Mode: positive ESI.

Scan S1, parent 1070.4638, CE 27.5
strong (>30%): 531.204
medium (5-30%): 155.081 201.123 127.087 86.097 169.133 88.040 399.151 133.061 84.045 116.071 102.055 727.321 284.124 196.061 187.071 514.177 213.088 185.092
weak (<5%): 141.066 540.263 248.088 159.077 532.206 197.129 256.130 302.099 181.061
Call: By mass alone: 127.087 C6H11N2O+, 116.071 C5H10NO2+, 102.055 C4H8NO2+, 88.040 C3H6NO2+, 86.097 C5H12N+, 84.045 C4H6NO+. Formula: undetermined. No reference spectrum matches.

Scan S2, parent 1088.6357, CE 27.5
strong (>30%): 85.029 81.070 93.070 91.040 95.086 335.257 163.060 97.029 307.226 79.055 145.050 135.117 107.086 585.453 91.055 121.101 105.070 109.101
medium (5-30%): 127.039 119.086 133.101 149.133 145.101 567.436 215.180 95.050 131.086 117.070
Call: By mass alone: 149.133 C11H17+, 145.101 C11H13+, 135.117 C10H15+, 133.101 C10H13+, 131.086 C10H11+, 127.039 C6H7O3+, 121.101 C9H13+, 119.086 C9H11+, 117.070 C9H9+, 109.101 C8H13+, 107.086 C8H11+, 105.070 C8H9+, 97.029 C5H5O2+, 95.086 C7H11+, 95.050 C6H7O+, 93.070 C7H9+, 91.055 C7H7+, 91.040 C3H7O3+, 85.029 C4H5O2+, 81.070 C6H9+, 79.055 C6H7+. Formula: undetermined. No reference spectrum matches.

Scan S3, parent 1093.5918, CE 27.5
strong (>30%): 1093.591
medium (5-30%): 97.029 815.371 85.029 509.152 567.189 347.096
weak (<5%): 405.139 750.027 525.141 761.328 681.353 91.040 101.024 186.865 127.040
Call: By mass alone: 101.024 C4H5O3+, 97.029 C5H5O2+, 85.029 C4H5O2+. Formula: undetermined. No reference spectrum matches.

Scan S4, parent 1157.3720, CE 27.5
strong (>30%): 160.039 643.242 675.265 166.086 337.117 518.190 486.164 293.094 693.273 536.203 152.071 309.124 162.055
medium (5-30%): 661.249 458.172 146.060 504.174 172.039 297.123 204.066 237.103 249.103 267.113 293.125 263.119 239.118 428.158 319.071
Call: By mass alone: 152.071 C8H10NO2+. Formula: undetermined. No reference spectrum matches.

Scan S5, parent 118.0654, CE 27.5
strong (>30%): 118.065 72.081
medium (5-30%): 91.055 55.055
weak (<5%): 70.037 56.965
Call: Composition C8H8N+; not identified further.

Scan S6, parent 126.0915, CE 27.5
strong (>30%): 126.091 [C7H12NO+ (precursor)]
medium (5-30%): 81.070 [C6H9+ loss of CH3NO] 109.065 [C7H9O+ loss of NH3] 55.055 [C4H7+ loss of C3H5NO] 108.081 [C7H10N+ loss of H2O] 80.050 [C5H6N+ loss of C2H6O] 97.053 98.060 [C5H8NO+ loss of C2H4] 83.086 [C6H11+ loss of HNCO] 98.097 [C6H12N+ loss of CO] 81.034 [C5H5O+ loss of C2H7N] 108.045
weak (<5%): 70.066 [C4H8N+ loss of C3H4O] 84.045 [C4H6NO+ loss of C3H6] 56.966 96.045 [C5H6NO+ loss of C2H6] 79.055 [C6H7+ loss of CH5NO] 82.066 [C5H8N+ loss of C2H4O] 83.069 56.050 [C3H6N+ loss of C4H6O] 69.034 [C4H5O+ loss of C3H7N] 64.955 84.081 [C5H10N+ loss of C2H2O] 93.058 109.029 53.039 [C4H5+ loss of C3H7NO] 91.055 [C7H7+ loss of H2O + NH3] 83.049 [C5H7O+ loss of C2H5N]
Call: Ion C7H12NO+, likely [M+H]+ of C7H11NO; structure open. (p = 0.83).
Possible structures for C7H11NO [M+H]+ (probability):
  4-ethyl-3-methyl-1,2-dihydropyrrol-5-one, CCC1=C(C)CNC1=O 16%
  4-propyl-1,2-dihydropyrrol-5-one, CCCC1=CCNC1=O 8%
  other 76%

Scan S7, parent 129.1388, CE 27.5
strong (>30%): 84.045 112.112 [C7H14N+ loss of NH3] 84.081 [C5H10N+ loss of C2H7N] 129.139 [C7H17N2+ (precursor)]
medium (5-30%): 58.066 [C3H8N+ loss of C4H9N] 72.081 [C4H10N+ loss of C3H7N] 56.050 [C3H6N+ loss of C4H11N]
weak (<5%): 85.029 83.061 71.050 70.066 81.905
Call: Ion C7H17N2+, likely [M+H]+ of C7H16N2; structure open. (p = 0.90).
Possible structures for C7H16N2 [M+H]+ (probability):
  3-pyrrolidin-1-ylpropan-1-amine, NCCCN1CCCC1 28%
  3-(butylideneamino)propan-1-amine, CCCC=NCCCN 4%
  other 68%

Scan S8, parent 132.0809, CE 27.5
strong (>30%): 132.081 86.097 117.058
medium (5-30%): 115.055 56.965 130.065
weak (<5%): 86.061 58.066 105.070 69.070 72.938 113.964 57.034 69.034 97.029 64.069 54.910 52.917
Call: Ion formula probably C9H10N+. The call may need more than this one scan.

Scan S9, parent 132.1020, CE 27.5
strong (>30%): 86.097 [C5H12N+ loss of CH2O2]
medium (5-30%): 69.071 [C5H9+ loss of CH5NO2]
weak (<5%): 114.091
Call: Tentatively Isoleucine, CCC(C)C(N)C(=O)O or a related isomer (C6H13NO2, [M+H]+). Class: Carboxylic acids and derivatives. (p = 0.53).
Possible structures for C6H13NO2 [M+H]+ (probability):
  Isoleucine, CCC(C)C(N)C(=O)O 53%
  Leucine, CC(C)CC(N)C(=O)O 9%
  Norleucine, CCCCC(N)C(=O)O 3%
  other 35%

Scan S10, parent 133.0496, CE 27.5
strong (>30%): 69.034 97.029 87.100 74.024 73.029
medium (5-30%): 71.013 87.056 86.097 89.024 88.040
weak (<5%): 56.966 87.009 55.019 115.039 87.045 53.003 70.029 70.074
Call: Mass differences fit 2 H2O to 97.029, C2H4O2 to 73.029, CH2O2 + H2O to 69.034. By mass alone: 89.024 C3H5O3+, 87.056 C3H7N2O+, 74.024 C2H4NO2+, 73.029 C3H5O2+, 71.013 C3H3O2+, 69.034 C4H5O+. Formula: undetermined. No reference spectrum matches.

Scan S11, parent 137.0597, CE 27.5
strong (>30%): 91.055 [C7H7+ loss of CH2O2] 137.060 [C8H9O2+ (precursor)] 119.049 [C8H7O+ loss of H2O]
medium (5-30%): 65.039 [C5H5+ loss of C3H4O2]
weak (<5%): 109.065 81.070
Call: Tentatively Phenylacetic acid, O=C(O)Cc1ccccc1 (C8H8O2, [M+H]+). (p = 0.68).
Possible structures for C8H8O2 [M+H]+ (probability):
  Phenylacetic acid, O=C(O)Cc1ccccc1 68%
  2'-Hydroxyacetophenone, CC(=O)c1ccccc1O 5%
  3,4-Dihydroxystyrene, C=Cc1ccc(O)c(O)c1 4%
  other 23%

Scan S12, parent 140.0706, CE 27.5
strong (>30%): 123.071 140.071 [C7H10NO2+ (precursor)] 94.066 [C6H8N+ loss of CH2O2] 122.060 [C7H8NO+ loss of H2O] 112.076 [C6H10NO+ loss of CO]
medium (5-30%): 122.069 109.052 [C6H7NO+•] 95.077 105.061 93.070 98.060 [C5H8NO+ loss of C2H2O] 95.049 [C6H7O+ loss of CH3NO] 96.045 [C5H6NO+ loss of C2H4O] 91.055 84.081 [C5H10N+ loss of C2O2] 56.965 68.050 [C4H6N+ loss of C3H4O2] 92.058 67.055 [C5H7+ loss of C2H3NO2] 112.040 [C5H6NO2+ loss of C2H4] 70.066 [C4H8N+ loss of C3H2O2] 103.055 69.034 [C4H5O+ loss of C3H5NO] 98.976
weak (<5%): 93.061 96.053 81.045 81.034
Call: Composition C7H10NO2+; not identified further. (p = 1.00).

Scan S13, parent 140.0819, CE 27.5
strong (>30%): 81.045 [C4H5N2+ loss of C2H5NO] 140.082 [C6H10N3O+ (precursor)] 122.071 [C6H8N3+ loss of H2O]
medium (5-30%): 94.066 56.966
weak (<5%): 54.035 [C3H4N+ loss of C3H6N2O] 98.976
Call: Likely 4-Amino-5-hydroxymethyl-2-methylpyrimidine, Cc1ncc(CO)c(=N)[nH]1 (C6H9N3O, [M+H]+). Class: Diazines. (p = 0.79).
Possible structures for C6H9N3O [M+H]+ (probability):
  4-Amino-5-hydroxymethyl-2-methylpyrimidine, Cc1ncc(CO)c(=N)[nH]1 79%
  other 21%

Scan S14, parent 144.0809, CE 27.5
strong (>30%): 144.081 [C10H10N+ (precursor)]
medium (5-30%): 117.070 [C9H9+ loss of HCN]
weak (<5%): 115.054 [C9H7+ loss of CH3N] 98.060 99.044 91.055 [C7H7+ loss of C3H3N] 56.966 113.030 126.037 84.045 103.054 [C8H7+ loss of C2H3N] 70.066 71.050 139.018 75.977 98.097 141.825
Call: Ion formula probably C10H10N+. The call may need more than this one scan. (p = 0.80).

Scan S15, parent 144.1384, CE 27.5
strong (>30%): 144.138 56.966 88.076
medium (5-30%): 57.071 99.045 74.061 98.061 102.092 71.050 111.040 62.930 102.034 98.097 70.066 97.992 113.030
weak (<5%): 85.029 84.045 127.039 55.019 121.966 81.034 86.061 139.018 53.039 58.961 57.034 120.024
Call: Ion C8H18NO+, likely [M+H]+ of C8H17NO; structure open.

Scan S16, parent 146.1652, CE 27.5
strong (>30%): 72.081 [C4H10N+ from *CCCCN]
medium (5-30%): 84.045 112.112 84.081 130.050 58.066 [C3H8N+ loss of C4H12N2] 81.034 87.045 86.061 129.139 [C7H17N2+ loss of NH3] 128.071 83.050 146.165 [C7H20N3+ (precursor)] 75.092 [C3H11N2+ loss of C4H9N]
weak (<5%): 82.066 110.060 56.050 111.044 100.076 80.050 102.056 72.045 98.060
Call: Likely spermidine, NCCCCNCCCN (C7H19N3, [M+H]+). Class: Organonitrogen compounds. (p = 0.90).
Possible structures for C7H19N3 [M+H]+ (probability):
  spermidine, NCCCCNCCCN 90%
  other 10%

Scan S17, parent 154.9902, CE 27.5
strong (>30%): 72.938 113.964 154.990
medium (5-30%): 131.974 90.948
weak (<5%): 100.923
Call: Reads as inorganic or metal-containing ion. (p = 0.80).

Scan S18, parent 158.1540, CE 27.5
strong (>30%): 158.154 [C9H20NO+ (precursor)] 102.092 [C5H12NO+ loss of C4H8]
medium (5-30%): 57.071 [C4H9+] 98.976 140.002 70.066 [C4H8N+ loss of C5H12O] 56.966 134.996 116.986 74.061 [C3H8NO+ loss of C6H12] 112.076 140.070
weak (<5%): 74.097 [C4H12N+ loss of C5H8O] 84.081 [C5H10N+ loss of C4H10O] 85.065 [C5H9O+ loss of C4H11N] 96.045 137.851
Call: Ion C9H20NO+, likely [M+H]+ of C9H19NO; structure open. (p = 0.74).

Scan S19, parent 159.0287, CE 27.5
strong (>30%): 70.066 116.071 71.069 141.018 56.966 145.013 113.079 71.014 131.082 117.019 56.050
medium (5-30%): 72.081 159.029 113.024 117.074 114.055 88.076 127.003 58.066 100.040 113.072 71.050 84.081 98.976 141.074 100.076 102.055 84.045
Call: Mass differences fit H2O to 141.018, CH4O to 127.003, C2H2O to 117.019, CH2O2 to 113.024. By mass alone: 127.003 C5H3O4+, 117.019 C4H5O4+, 113.024 C5H5O3+, 71.050 C4H7O+. Formula: undetermined. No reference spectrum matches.

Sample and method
Study organism: Marchantia polymorpha
Mass spectrometer: Q Exactive
Title: Reference metabolome of Marchantia polymorpha, several tissues, redundant spectra removed
